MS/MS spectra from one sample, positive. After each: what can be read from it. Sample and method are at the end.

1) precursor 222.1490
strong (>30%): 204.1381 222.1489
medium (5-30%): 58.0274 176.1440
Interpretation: Composition C13H20NO2+; not identified further. A better scan would help confirm this. Observed at 550 s.

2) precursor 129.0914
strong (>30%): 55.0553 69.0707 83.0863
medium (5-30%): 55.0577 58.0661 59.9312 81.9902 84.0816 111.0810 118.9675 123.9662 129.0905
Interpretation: Neutral losses: CH2O2 to 83.0863, C2H4O2 to 69.0707. Low-mass fragments fit 111.0810 C7H11O+, 84.0816 C5H10N+, 83.0863 C6H11+. Observed at 715 s.

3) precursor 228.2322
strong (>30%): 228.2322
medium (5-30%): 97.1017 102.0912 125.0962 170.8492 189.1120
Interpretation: C14H30NO+; most likely C14H29NO as [M+H]+. No structure assigned. (p = 0.81). Observed at 818 s.
Peaks: 97.1017 C7H13+ (loss of C7H17NO); 102.0912 C5H12NO+ (loss of C9H18); 125.0962 C8H13O+ (loss of C6H17N); 228.2322 precursor
Structure candidates for C14H29NO [M+H]+, most likely first: 44% Tetradecanamide, CCCCCCCCCCCCCC(N)=O; 4% CC(=O)NCCCCCCCCCC(C)C (in silico); 52% not listed

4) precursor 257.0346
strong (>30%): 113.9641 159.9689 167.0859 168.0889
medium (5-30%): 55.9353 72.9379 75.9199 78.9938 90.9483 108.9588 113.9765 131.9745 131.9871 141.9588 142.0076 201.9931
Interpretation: Likely inorganic or metal-containing ion. (p = 0.80). Observed at 1010 s.

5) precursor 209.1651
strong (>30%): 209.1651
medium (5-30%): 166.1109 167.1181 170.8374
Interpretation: C12H21N2O+; most likely C12H20N2O as [M+H]+. No structure assigned. (p = 0.90). Observed at 1235 s.
Peaks: 166.1109 C9H14N2O+•; 167.1181 C9H15N2O+ (loss of C3H6); 209.1651 precursor

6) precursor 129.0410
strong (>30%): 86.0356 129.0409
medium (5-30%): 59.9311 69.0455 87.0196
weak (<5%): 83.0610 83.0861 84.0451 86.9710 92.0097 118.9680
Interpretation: Tentatively Terbuthylazine-TP MT24 (LM1), Nc1nc(O)nc(O)n1 or a related isomer (C3H4N4O2, [M+H]+). Class: Triazines. (p = 0.61). Observed at 1282 s.
Peaks: 87.0196 C2H3N2O2+ (loss of CH2N2); 129.0409 precursor
Structure candidates for C3H4N4O2 [M+H]+, most likely first: 36% Terbuthylazine-TP MT24 (LM1), Nc1nc(O)nc(O)n1; 3% N=c1nc(O)ncn1O (in silico); 61% not listed

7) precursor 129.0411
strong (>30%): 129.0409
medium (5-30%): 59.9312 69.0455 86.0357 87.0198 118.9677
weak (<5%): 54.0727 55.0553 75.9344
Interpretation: Tentatively Terbuthylazine-TP MT24 (LM1), Nc1nc(O)nc(O)n1 or a related isomer (C3H4N4O2, [M+H]+). (p = 0.61). Observed at 1364 s.
Peaks: 87.0198 C2H3N2O2+ (loss of CH2N2); 129.0409 precursor
Structure candidates for C3H4N4O2 [M+H]+, most likely first: 36% Terbuthylazine-TP MT24 (LM1), Nc1nc(O)nc(O)n1; 3% N=c1nc(O)ncn1O (in silico); 61% not listed

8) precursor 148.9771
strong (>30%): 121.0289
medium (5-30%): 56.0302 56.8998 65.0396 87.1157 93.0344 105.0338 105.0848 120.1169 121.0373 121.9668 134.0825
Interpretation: Neutral losses: HCN to 121.9668. Observed at 1444 s.

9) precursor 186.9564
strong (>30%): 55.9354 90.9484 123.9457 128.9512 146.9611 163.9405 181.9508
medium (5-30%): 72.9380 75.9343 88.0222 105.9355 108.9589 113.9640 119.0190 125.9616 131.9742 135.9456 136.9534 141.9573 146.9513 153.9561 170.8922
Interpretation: Likely inorganic or metal-containing ion. (p = 0.80). Observed at 1449 s.

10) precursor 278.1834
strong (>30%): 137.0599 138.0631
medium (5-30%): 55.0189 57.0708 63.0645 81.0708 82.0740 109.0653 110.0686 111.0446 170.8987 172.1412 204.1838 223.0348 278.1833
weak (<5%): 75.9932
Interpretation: Tentatively shogaol, CCCCCC=CC(=O)CCc1ccc(O)c(OC)c1 or a related isomer (C17H24O3, [M+H]+). Class: Phenols. What was isolated is the M+1 isotope of that ion. (p = 0.60). Observed at 1464 s.

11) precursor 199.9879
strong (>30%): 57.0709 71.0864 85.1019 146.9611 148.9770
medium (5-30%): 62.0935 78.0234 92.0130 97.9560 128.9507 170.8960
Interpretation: Likely inorganic or metal-containing ion. A better scan would help confirm this. (p = 0.78). Observed at 1476 s.

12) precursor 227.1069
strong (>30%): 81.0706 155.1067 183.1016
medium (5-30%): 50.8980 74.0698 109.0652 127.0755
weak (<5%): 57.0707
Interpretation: C15H15O2+; most likely C15H14O2 as [M+H]+. No structure assigned. Observed at 1652 s.

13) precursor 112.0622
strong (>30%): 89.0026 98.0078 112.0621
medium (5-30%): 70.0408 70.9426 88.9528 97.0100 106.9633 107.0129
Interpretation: Ion formula probably C3H6N5+. Some main peaks are unassigned, so the spectrum may be mixed. Observed at 1854 s.

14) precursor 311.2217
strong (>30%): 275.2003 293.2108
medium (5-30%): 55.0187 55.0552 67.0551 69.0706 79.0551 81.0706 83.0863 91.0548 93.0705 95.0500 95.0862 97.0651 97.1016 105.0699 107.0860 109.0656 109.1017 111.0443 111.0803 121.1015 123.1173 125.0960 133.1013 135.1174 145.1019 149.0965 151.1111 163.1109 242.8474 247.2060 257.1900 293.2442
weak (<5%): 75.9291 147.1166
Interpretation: Composition C18H31O4+; not identified further. (p = 1.00). Observed at 1917 s.
Peaks: 55.0187 C3H3O+; 55.0552 C4H7+; 67.0551 C5H7+; 69.0706 C5H9+; 79.0551 C6H7+; 81.0706 C6H9+; 83.0863 C6H11+; 91.0548 C7H7+; 93.0705 C7H9+; 95.0500 C6H7O+; 95.0862 C7H11+; 97.0651 C6H9O+; 97.1016 C7H13+; 105.0699 C8H9+; 107.0860 C8H11+; 109.0656 C7H9O+; 109.1017 C8H13+; 111.0443 C6H7O2+; 111.0803 C7H11O+; 121.1015 C9H13+ (loss of C9H18O4); 123.1173 C9H15+ (loss of C9H16O4); 125.0960 C8H13O+ (loss of C10H18O3); 133.1013 C10H13+ (loss of C8H18O4); 135.1174 C10H15+ (loss of C8H16O4); 145.1019 C11H13+ (loss of C7H18O4); 147.1166 C11H15+ (loss of C7H16O4); 149.0965 C10H13O+ (loss of C8H18O3); 247.2060 C17H27O+ (loss of CH2O2 + H2O)

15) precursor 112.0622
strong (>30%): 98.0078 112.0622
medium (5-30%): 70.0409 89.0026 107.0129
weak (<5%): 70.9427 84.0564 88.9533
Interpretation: Ion formula probably C3H6N5+. Observed at 2018 s.

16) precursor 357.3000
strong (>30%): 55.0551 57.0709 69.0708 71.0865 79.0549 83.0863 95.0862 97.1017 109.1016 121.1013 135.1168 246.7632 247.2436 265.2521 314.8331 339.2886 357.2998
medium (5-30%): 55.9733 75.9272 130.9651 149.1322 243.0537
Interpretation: Composition C21H41O4+; not identified further. (p = 1.00). Observed at 2030 s.
Peaks: 55.0551 C4H7+; 57.0709 C4H9+; 69.0708 C5H9+; 71.0865 C5H11+; 79.0549 C6H7+; 83.0863 C6H11+; 95.0862 C7H11+; 97.1017 C7H13+; 109.1016 C8H13+; 121.1013 C9H13+; 135.1168 C10H15+; 149.1322 C11H17+; 247.2436 C18H31+ (loss of C3H10O4); 357.2998 precursor

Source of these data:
Instrument: Q Exactive
Sample: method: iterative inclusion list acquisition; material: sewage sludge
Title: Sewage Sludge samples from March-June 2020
